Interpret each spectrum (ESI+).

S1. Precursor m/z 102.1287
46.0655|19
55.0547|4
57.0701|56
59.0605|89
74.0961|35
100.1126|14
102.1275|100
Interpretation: C6H16N+; most likely C6H15N as [M+H]+. No structure assigned. Likely class: Organonitrogen compounds. Confidence 0.90. Eluted at 12.8 min.
Fragment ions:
46.0655 = C2H8N+ (loss of C4H8)
55.0547 = C4H7+ (loss of C2H9N)
57.0701 = C4H9+ (loss of C2H7N)
74.0961 = C4H12N+ (loss of C2H4)
102.1275 = precursor
Chance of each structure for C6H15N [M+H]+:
Triethylamine, CCN(CC)CC 0.15
N,N-dimethylbutylamine, CCCCN(C)C 0.15
other 0.70

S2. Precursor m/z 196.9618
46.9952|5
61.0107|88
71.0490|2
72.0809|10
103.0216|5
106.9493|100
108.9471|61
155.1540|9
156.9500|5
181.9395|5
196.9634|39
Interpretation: Ion formula probably C5H10BrOS+. Confidence 0.61. Eluted at 12.1 min.
Fragment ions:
46.9952 = CH3S+
61.0107 = C2H5S+
103.0216 = C4H7OS+ (loss of CH3Br)
106.9493 = C2H4Br+ (loss of C3H6OS)
196.9634 = precursor
Chance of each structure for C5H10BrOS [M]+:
C[S+](C)CC(=O)CBr (in silico) 0.05
CC(Br)C(=O)[S+](C)C (in silico) 0.04
CC(=O)C(Br)[S+](C)C (in silico) 0.03
other 0.88

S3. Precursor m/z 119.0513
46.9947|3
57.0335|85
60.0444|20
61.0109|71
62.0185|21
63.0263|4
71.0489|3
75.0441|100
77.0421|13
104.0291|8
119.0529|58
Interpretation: Composition C5H11OS+; not identified further. Likely class: Organooxygen compounds. Confidence 0.98. Eluted at 13.3 min.
Fragment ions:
57.0335 = C3H5O+ (loss of C2H6S)
61.0109 = C2H5S+ (loss of C3H6O)
77.0421 = C3H9S+ (loss of C2H2O)
119.0529 = precursor

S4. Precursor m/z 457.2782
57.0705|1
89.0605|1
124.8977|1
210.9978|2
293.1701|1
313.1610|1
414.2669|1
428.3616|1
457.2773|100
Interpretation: Small ions: 89.0605 C4H9O2+, 57.0705 C4H9+. Eluted at 11.7 min.

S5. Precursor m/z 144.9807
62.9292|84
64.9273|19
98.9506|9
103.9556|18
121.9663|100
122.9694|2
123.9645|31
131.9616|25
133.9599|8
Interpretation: Reads as inorganic or metal-containing ion. Confidence 0.80. Eluted at 12.1 min.

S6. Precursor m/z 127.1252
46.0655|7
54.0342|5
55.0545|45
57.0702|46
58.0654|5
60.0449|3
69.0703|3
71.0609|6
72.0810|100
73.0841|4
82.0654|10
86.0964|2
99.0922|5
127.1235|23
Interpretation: Small ions: 99.0922 C5H11N2+, 71.0609 C3H7N2+, 57.0702 C4H9+, 46.0655 C2H8N+. Eluted at 13.1 min.

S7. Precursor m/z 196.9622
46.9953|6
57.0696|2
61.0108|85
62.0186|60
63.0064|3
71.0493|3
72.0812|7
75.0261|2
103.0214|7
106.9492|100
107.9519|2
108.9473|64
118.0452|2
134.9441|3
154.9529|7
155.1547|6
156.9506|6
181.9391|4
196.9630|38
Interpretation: Ion formula probably C5H10BrOS+. Confidence 0.61. Eluted at 13.1 min.
Fragment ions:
46.9953 = CH3S+
61.0108 = C2H5S+
103.0214 = C4H7OS+ (loss of CH3Br)
106.9492 = C2H4Br+ (loss of C3H6OS)
154.9529 = C3H8BrS+ (loss of C2H2O)
196.9630 = precursor
Chance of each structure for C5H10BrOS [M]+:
C[S+](C)CC(=O)CBr (in silico) 0.05
CC(Br)C(=O)[S+](C)C (in silico) 0.04
CC(=O)C(Br)[S+](C)C (in silico) 0.03
other 0.88

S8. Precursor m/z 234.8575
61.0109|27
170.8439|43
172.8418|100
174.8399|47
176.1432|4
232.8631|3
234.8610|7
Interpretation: Reads as inorganic or metal-containing ion. Confidence 0.80. Eluted at 11.5 min.

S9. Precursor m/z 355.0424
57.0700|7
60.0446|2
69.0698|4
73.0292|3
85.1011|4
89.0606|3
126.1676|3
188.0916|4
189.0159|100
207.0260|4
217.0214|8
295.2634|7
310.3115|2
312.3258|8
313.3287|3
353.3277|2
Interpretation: Ion formula probably C16H12NaO8+. Confidence 0.77. Eluted at 11.8 min.
Fragment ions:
189.0159 = C8H6NaO4+
207.0260 = C8H8NaO5+

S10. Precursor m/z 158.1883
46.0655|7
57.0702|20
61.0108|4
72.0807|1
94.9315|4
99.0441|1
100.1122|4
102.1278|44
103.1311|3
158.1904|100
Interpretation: C10H24N+; most likely C10H23N as [M+H]+. No structure assigned. Likely class: Organonitrogen compounds. Confidence 0.89. Eluted at 12.5 min.
Fragment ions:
46.0655 = C2H8N+
57.0702 = C4H9+
100.1122 = C6H14N+ (loss of C4H10)
102.1278 = C6H16N+ (loss of C4H8)
158.1904 = precursor
Chance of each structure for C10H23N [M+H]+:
N-butyl-N-ethylbutan-1-amine, CCCCN(CC)CCCC 0.08
N,N-dipropylbutan-1-amine, CCCCN(CCC)CCC 0.06
other 0.86

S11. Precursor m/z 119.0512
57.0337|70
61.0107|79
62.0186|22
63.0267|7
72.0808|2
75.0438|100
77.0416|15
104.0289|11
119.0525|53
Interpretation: Composition C5H11OS+; not identified further. Likely class: Organooxygen compounds. Confidence 0.98. Eluted at 12.3 min.
Fragment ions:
57.0337 = C3H5O+ (loss of C2H6S)
61.0107 = C2H5S+ (loss of C3H6O)
63.0267 = C2H7S+ (loss of C3H4O)
77.0416 = C3H9S+ (loss of C2H2O)
119.0525 = precursor

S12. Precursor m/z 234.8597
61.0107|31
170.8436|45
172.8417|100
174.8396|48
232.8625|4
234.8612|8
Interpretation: Reads as inorganic or metal-containing ion. Confidence 0.80. Eluted at 12.2 min.

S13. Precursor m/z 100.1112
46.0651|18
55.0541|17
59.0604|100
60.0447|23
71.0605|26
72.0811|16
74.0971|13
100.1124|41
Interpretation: C6H14N+; most likely C6H13N as [M+H]+. No structure assigned. Some main peaks are unassigned, so the spectrum may be mixed. Eluted at 13.5 min.

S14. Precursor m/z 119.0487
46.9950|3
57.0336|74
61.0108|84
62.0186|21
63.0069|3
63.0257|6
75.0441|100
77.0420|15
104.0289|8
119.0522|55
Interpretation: C5H11OS+; most likely C5H10OS as [M+H]+. No structure assigned. Confidence 0.86. Eluted at 13.3 min.
Fragment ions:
57.0336 = C3H5O+ (loss of C2H6S)
61.0108 = C2H5S+ (loss of C3H6O)
63.0257 = C2H7S+ (loss of C3H4O)
77.0420 = C3H9S+ (loss of C2H2O)
119.0522 = precursor

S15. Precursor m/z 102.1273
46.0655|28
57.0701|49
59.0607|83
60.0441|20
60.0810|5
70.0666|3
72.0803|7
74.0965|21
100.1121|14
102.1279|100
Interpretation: C6H16N+; most likely C6H15N as [M+H]+. No structure assigned. Eluted at 12.6 min.

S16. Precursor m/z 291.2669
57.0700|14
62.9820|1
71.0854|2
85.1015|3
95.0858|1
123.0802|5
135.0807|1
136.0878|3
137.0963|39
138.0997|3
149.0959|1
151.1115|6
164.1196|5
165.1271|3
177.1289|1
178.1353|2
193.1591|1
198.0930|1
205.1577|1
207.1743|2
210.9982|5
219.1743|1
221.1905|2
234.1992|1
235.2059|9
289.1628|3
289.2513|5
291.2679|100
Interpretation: Ion formula probably C20H35O+. This scan alone may not settle the call. Confidence 0.57. Eluted at 12.4 min.
Fragment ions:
57.0700 = C4H9+
71.0854 = C5H11+
85.1015 = C6H13+
123.0802 = C8H11O+
137.0963 = C9H13O+
151.1115 = C10H15O+
164.1196 = C11H16O+•
165.1271 = C11H17O+
207.1743 = C14H23O+ (loss of C6H12)
221.1905 = C15H25O+ (loss of C5H10)
235.2059 = C16H27O+ (loss of C4H8)
291.2679 = precursor

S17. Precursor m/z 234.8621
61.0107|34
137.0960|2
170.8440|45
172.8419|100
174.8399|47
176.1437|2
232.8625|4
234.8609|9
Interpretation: Reads as inorganic or metal-containing ion. Confidence 0.80. Eluted at 13.0 min.

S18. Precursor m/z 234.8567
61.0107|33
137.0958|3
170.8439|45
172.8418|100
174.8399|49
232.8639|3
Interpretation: Reads as inorganic or metal-containing ion. Confidence 0.80. Eluted at 12.8 min.

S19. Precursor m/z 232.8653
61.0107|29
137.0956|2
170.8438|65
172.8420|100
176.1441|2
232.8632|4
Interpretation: Reads as inorganic or metal-containing ion. Confidence 0.80. Eluted at 13.1 min.

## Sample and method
Organism or sample type: Taonia atomaria
Mass spectrometer: LCMS-qTOF
Preparation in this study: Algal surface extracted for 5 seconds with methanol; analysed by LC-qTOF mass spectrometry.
Extract: methanol, 5 s surface rinse
Material: algal surface extract
Project: Taonia atomaria COHESION project surface extract
